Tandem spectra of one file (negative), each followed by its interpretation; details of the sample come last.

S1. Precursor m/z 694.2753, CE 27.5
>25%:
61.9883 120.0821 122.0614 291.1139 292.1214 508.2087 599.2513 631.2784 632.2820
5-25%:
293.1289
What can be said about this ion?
By mass alone: 122.0614 C7H8NO-, 120.0821 C8H10N-.

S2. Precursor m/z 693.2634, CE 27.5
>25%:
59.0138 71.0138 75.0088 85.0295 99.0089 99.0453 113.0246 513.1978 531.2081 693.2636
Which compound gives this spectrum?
By mass alone: 99.0453 C5H7O2-, 99.0089 C4H3O3-, 85.0295 C4H5O2-.

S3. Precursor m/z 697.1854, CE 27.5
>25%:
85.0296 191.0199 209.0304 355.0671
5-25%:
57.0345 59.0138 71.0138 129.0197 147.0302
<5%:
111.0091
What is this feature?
By mass alone: 147.0302 C5H7O5-, 85.0296 C4H5O2-, 57.0345 C3H5O-. Ranked ion formulas (unconfirmed): C26H38N2O18P- 0.08.

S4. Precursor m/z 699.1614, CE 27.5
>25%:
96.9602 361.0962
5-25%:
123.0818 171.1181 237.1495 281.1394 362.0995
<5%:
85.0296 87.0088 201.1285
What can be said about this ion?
By mass alone: 171.1181 C13H15-, 123.0818 C8H11O-.

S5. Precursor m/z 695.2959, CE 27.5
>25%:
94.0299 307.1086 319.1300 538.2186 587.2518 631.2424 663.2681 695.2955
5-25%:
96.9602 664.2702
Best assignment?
By mass alone: 94.0299 C5H4NO-.

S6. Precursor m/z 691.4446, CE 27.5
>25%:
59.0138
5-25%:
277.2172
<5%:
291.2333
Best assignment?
Fragments: 277.2172 C18H29O2-, 59.0138 C2H3O2-. Tentative composition C39H63O10-. (p = 0.82).

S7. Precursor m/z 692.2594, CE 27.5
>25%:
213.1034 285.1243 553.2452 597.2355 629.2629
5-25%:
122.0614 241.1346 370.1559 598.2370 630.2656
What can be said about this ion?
By mass alone: 122.0614 C7H8NO-.

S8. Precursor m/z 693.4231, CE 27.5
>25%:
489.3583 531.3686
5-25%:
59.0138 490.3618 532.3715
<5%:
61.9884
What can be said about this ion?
Tentative composition C38H61O11-. (p = 0.79).

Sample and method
Organism listed for the study: Pithecellobium dulce
MS platform: Q Exactive
Project: Reference metabolome of Pithecellobium dulce, several tissues, redundant spectra removed
